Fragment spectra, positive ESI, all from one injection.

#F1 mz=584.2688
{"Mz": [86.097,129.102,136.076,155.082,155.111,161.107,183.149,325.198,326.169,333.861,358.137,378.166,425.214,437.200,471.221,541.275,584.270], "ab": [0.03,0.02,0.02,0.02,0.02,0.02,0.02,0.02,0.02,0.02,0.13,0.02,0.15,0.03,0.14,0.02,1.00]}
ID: Likely formula C27H39N5O8 ([M+Na]+, ion C27H39N5NaO8+). Likely class: Carboxylic acids and derivatives. Confidence 0.76. Retention time: 2.4 min.
Fragment ions: 584.270 = C27H39N5NaO8+ precursor; 471.221 = C22H32N4NaO6+ (loss of C5H7NO2); 437.200 = C18H30N4NaO7+ (loss of C9H9NO); 425.214 = C20H34NaO8+ (loss of C7H5N5); 378.166 = C18H24N3O6+; 358.137 = C16H21N3NaO5+; 326.169 = C13H25N3NaO5+; 183.149 = C10H19N2O+; 161.107 = C10H13N2+; 155.082 = C7H11N2O2+; 136.076 = C8H10NO+; 129.102 = C6H13N2O+; 86.097 = C5H12N+

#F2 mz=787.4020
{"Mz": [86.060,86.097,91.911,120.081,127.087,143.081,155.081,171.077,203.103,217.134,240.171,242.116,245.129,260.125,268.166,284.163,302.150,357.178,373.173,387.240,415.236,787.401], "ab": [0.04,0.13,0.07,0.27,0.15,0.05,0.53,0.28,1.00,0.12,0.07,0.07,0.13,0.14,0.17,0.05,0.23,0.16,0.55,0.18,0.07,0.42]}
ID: Best ion formula, uncertain: C37H55N8O11+. Confidence 0.51. Retention time: 2.5 min.
Fragment ions: 787.401 = C37H55N8O11+ precursor; 415.236 = C23H27N8+; 302.150 = C16H20N3O3+; 268.166 = C13H22N3O3+; 245.129 = C14H17N2O2+; 242.116 = C11H12N7+; 240.171 = C12H22N3O2+; 217.134 = C13H17N2O+; 203.103 = C8H15N2O4+; 171.077 = C7H11N2O3+; 155.081 = C7H11N2O2+; 143.081 = C6H11N2O2+; 127.087 = C6H11N2O+; 120.081 = C8H10N+; 86.097 = C5H12N+; 86.060 = C4H8NO+

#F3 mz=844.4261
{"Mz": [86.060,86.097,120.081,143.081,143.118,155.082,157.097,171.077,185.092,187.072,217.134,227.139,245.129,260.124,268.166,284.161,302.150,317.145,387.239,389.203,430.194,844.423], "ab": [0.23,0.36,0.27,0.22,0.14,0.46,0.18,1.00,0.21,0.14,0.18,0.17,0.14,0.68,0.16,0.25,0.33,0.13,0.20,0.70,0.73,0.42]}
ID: Low-mass fragments fit 171.077 C7H11N2O3+, 157.097 C7H13N2O2+, 155.082 C7H11N2O2+, 143.118 C7H15N2O+, 143.081 C6H11N2O2+, 120.081 C8H10N+, 86.097 C5H12N+, 86.060 C4H8NO+. Formula: undetermined. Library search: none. Retention time: 2.5 min.

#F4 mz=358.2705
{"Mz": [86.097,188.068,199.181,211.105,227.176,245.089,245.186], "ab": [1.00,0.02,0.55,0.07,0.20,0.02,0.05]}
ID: Likely formula C18H35N3O4 ([M+H]+, ion C18H36N3O4+). Confidence 0.98. Retention time: 2.5 min.
Fragment ions: 245.186 = C12H25N2O3+ (loss of C6H11NO); 227.176 = C12H23N2O2+ (loss of C6H13NO2); 199.181 = C11H23N2O+ (loss of C7H13NO3); 86.097 = C5H12N+
Chance of each structure for C18H35N3O4 [M+H]+: 0.15 Leu-leu-leu, CC(C)CC(N)C(=O)NC(CC(C)C)C(=O)NC(CC(C)C)C(=O)O; 0.04 Ile-Ile-Ile, CCC(C)C(N)C(=O)NC(C(=O)NC(C(=O)O)C(C)CC)C(C)CC; 0.81 other

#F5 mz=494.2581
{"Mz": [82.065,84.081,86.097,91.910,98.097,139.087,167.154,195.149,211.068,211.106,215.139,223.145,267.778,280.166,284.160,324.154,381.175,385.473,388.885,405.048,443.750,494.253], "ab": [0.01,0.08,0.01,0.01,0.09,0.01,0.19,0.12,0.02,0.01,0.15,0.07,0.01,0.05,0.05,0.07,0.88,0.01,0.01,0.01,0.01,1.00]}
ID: Low-mass fragments fit 167.154 C10H19N2+, 98.097 C6H12N+, 84.081 C5H10N+. Formula: undetermined. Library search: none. Retention time: 2.4 min.

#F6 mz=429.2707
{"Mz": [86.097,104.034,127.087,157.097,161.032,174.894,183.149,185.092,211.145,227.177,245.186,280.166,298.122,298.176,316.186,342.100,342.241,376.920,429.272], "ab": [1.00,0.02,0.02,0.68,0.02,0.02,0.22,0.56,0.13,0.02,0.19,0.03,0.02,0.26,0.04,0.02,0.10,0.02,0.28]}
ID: Tentative formulas, best first: C20H37N4O6+ (score 0.59, explains 81%). If right, neutral C20H36N4O6, [M+H]+. If C20H37N4O6+: fragment formulas: 298.176 C14H24N3O4+, 245.186 C12H25N2O3+, 185.092 C8H13N2O3+, 183.149 C10H19N2O+, 157.097 C7H13N2O2+, 86.097 C5H12N+. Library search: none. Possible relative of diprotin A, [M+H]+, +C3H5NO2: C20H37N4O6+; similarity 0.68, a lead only. Retention time: 2.4 min.

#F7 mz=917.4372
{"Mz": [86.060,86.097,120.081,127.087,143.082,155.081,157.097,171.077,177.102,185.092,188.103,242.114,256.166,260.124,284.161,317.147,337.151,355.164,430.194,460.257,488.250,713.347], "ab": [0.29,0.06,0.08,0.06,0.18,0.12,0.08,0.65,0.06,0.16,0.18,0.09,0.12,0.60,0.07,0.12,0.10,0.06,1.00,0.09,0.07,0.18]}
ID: Low-mass fragments fit 171.077 C7H11N2O3+, 157.097 C7H13N2O2+, 155.081 C7H11N2O2+, 143.082 C6H11N2O2+, 127.087 C6H11N2O+, 120.081 C8H10N+, 86.097 C5H12N+, 86.060 C4H8NO+. Formula: undetermined. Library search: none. Retention time: 2.4 min.

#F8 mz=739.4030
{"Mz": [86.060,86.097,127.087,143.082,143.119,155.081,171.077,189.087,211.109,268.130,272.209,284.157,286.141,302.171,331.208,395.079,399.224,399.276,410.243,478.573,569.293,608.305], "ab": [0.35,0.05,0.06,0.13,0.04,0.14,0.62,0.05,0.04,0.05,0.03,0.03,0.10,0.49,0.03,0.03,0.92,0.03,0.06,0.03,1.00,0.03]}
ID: Low-mass fragments fit 171.077 C7H11N2O3+, 155.081 C7H11N2O2+, 143.082 C6H11N2O2+, 127.087 C6H11N2O+, 86.060 C4H8NO+. Formula: undetermined. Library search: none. Retention time: 2.4 min.

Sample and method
Species: Pseudomonas sp. 1606
Mass spectrometer: Q Exactive
Preparation in this study: Bacteria grown on solid KB agar; agar extracts analysed by LC-MS/MS on a Q Exactive.
This injection: time: 48 h
Project: Pseud Bac interaction
Repository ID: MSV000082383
